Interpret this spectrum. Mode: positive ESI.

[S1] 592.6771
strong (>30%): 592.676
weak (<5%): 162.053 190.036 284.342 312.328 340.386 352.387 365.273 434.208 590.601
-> Ion formula probably C41H86N+. This scan alone may not settle the call. Retention 429 s.

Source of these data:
Instrument: maXis
Method: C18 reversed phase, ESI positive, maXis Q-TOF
Run type: blank
Title: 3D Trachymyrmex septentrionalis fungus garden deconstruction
